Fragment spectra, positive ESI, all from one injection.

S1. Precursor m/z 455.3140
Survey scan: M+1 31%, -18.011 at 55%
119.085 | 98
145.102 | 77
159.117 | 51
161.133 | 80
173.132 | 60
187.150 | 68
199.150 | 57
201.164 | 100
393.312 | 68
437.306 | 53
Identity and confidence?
Precursor loses H2O to 437.306. Best ion formula, uncertain: C29H43O4+. RT 7.5 min. Collision energy 15.

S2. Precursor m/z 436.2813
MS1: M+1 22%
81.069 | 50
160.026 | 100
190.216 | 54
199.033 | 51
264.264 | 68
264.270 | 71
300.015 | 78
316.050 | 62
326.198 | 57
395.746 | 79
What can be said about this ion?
Composition C21H43NO6P+; not identified further. Another ion of the same compound would help confirm this. RT 8.9 min. Collision energy 15.

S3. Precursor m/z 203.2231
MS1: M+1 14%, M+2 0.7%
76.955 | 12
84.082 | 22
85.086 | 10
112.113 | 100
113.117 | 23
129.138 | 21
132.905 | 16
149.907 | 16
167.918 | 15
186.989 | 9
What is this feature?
Best ion formula, uncertain: C10H27N4+. This spectrum alone may not be enough to confirm it. Much of the strong signal is not assigned to this ion. RT 0.5 min. Collision energy 15.

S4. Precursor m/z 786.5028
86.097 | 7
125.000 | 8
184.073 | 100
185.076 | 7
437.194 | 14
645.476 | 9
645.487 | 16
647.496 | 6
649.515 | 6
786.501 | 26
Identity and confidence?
Best ion formula, uncertain: C45H73NO8P+. The spectrum may be mixed. RT 8.1 min. Collision energy 15.

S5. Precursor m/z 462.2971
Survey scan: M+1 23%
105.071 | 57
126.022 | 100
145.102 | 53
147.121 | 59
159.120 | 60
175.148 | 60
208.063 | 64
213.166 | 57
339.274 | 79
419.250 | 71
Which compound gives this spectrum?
Composition C23H45NO6P+; not identified further. Another ion of the same compound would help confirm this. RT 9.1 min. Collision energy 15.

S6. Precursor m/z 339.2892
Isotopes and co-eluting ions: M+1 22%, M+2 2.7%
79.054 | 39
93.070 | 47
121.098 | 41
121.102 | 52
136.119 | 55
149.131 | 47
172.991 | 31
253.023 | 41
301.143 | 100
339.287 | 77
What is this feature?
No annotation. RT 9.1 min. Collision energy 15.

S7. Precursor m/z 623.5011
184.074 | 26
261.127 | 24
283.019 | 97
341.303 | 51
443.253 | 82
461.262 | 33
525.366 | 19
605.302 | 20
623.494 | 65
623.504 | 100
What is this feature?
No annotation. The spectrum may be mixed. RT 8.4 min. Collision energy 15.

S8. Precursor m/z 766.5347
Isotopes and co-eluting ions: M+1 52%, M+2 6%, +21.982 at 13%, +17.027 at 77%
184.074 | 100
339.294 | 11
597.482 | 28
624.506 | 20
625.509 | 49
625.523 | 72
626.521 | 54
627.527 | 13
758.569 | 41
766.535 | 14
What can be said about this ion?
Best ion formula, uncertain: C43H77NO8P+. RT 10.1 min. Collision energy 15.

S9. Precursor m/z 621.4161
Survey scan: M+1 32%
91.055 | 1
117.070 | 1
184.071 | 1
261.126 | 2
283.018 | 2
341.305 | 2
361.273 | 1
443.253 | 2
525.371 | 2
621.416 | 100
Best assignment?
No annotation. RT 8.7 min. Collision energy 15.

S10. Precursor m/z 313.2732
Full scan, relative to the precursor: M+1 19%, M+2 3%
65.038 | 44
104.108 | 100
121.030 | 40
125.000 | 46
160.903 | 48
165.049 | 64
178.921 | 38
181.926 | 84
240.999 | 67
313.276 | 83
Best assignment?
No annotation. RT 9.0 min. Collision energy 15.

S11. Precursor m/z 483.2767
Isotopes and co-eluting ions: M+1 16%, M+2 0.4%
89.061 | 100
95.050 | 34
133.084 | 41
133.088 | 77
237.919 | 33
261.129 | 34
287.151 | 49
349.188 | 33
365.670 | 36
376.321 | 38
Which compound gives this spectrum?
Unassigned. RT 6.1 min. Collision energy 15.

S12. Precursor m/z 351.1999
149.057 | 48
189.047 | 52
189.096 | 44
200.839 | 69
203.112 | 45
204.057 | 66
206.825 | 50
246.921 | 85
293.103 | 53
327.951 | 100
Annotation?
Reads as multiply charged ion. Another ion of the same compound would help confirm this. RT 3.8 min. Collision energy 15.

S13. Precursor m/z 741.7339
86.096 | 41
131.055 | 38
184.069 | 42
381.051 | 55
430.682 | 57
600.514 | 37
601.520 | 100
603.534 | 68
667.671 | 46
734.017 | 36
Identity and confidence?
Not annotated. The spectrum may be mixed. RT 6.2 min. Collision energy 15.

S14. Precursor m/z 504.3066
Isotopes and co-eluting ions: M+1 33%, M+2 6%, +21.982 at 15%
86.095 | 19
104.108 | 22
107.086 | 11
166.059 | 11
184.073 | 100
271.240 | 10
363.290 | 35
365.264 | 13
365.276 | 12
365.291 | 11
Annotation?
Precursor loses C2H8NO4P to 363.290. Best ion formula, uncertain: C25H47NO7P+. Likely class: Glycerophospholipids. RT 8.8 min. Collision energy 15.

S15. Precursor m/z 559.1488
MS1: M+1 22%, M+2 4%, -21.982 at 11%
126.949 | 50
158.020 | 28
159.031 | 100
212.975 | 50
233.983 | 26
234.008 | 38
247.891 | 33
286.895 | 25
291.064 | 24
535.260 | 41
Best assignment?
Best ion formula, uncertain: C20H24N8NaO10+. Another ion of the same compound would help confirm this. RT 1.0 min. Collision energy 15.

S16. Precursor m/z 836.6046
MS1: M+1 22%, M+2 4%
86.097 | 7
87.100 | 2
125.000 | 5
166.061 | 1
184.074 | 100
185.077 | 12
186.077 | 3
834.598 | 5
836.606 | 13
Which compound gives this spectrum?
Likely the lipid PC 40:6 (C48H84NO8P, [M+H]+). What was isolated is the M+2 isotope of that ion. RT 10.7 min. Collision energy 15.

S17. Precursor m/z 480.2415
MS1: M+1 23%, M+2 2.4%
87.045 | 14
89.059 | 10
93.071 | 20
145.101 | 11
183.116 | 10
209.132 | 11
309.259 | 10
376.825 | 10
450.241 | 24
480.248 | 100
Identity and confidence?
Unassigned. RT 6.1 min. Collision energy 15.

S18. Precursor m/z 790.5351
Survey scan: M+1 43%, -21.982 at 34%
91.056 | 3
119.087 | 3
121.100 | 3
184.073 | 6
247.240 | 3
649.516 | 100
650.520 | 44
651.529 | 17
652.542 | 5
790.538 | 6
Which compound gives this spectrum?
Composition C45H77NO8P+; not identified further. RT 7.0 min. Collision energy 15.

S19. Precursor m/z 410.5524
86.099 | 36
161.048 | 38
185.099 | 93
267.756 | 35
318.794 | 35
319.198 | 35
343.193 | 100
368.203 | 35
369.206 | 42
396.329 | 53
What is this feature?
Unassigned. The spectrum may be mixed. RT 6.4 min. Collision energy 15.

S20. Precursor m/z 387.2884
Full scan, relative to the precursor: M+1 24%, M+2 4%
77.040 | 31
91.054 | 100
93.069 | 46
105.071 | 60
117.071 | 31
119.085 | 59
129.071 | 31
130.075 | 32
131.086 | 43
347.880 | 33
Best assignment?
Best ion formula, uncertain: C25H39O3+. Much of the strong signal is not assigned to this ion. RT 8.7 min. Collision energy 15.

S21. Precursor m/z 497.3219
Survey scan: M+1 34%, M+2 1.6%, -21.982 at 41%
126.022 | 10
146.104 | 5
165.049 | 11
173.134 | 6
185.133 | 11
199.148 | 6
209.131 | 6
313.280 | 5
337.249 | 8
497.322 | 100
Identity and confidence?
No annotation. RT 7.8 min. Collision energy 15.

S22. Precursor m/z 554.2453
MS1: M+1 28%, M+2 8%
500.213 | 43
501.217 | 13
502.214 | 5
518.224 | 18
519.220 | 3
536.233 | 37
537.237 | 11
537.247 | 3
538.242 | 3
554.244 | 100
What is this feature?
Formula candidates: C23H40NO14+ (67% of fragment height). The first would be C23H39NO14 as [M+H]+. RT 7.5 min. Collision energy 15.

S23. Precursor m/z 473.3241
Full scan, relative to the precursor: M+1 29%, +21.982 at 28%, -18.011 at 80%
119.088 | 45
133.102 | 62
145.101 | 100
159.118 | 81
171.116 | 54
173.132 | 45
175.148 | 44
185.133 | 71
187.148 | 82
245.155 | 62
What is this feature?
No annotation. RT 7.5 min. Collision energy 15.

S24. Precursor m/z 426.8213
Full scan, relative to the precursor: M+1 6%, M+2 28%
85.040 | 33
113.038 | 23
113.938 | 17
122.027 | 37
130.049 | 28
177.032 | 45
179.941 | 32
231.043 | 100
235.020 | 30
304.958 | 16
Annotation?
Not annotated. RT 0.8 min. Collision energy 15.

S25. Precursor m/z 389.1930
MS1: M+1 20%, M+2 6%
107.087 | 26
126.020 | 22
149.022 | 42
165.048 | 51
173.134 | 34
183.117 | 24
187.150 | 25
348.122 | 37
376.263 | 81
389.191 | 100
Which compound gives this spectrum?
Unassigned. RT 7.9 min. Collision energy 15.

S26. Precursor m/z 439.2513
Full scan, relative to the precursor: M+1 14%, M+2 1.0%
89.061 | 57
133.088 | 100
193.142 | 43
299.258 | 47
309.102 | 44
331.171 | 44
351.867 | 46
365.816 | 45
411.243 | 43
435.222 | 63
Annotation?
Unassigned. RT 5.8 min. Collision energy 15.

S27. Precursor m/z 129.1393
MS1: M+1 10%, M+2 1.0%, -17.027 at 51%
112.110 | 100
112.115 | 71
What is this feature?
Best ion formula, uncertain: C7H17N2+. This scan alone may not settle the call. RT 0.6 min. Collision energy 15.

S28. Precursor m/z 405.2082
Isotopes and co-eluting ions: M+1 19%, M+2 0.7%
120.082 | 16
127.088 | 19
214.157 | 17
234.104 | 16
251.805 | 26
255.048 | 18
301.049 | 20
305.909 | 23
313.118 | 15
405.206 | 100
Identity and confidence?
Reads as multiply charged ion. Another ion of the same compound would help confirm this. RT 6.1 min. Collision energy 15.

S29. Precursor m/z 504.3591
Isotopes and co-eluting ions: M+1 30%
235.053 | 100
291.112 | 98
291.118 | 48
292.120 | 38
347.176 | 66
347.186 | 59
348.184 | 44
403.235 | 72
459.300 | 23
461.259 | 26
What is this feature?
Unassigned. RT 10.9 min. Collision energy 15.

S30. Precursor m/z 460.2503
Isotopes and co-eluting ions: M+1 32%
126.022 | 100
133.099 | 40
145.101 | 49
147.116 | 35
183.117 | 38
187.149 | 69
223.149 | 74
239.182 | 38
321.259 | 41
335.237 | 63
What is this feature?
Best ion formula, uncertain: C26H38NO4S+. Another ion of the same compound would help confirm this. RT 6.9 min. Collision energy 15.

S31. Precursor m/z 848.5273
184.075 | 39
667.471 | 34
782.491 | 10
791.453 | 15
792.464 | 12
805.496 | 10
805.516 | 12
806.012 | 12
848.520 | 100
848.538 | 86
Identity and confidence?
No annotation. The spectrum may be mixed. RT 11.2 min. Collision energy 15.

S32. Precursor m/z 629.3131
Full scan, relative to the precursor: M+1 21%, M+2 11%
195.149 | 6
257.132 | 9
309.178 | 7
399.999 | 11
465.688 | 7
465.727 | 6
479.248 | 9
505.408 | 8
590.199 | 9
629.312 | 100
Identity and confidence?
Best ion formula, uncertain: C26H54KO14+. Another ion of the same compound would help confirm this. RT 3.2 min. Collision energy 15.

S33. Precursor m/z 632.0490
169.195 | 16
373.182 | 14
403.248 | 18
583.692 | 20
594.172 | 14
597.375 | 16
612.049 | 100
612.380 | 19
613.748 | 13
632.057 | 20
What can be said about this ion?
Precursor loses HF to 612.049. The spectrum may be mixed. RT 11.1 min. Collision energy 15.

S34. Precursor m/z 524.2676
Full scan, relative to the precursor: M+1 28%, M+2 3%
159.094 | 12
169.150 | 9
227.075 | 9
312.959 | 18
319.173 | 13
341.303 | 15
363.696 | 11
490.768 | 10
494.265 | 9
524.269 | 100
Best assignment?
Best ion formula, uncertain: C25H43NNaO7S+. This scan alone may not settle the call. RT 6.2 min. Collision energy 15.

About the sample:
Acquired on: Waters SYNAPT G2-S
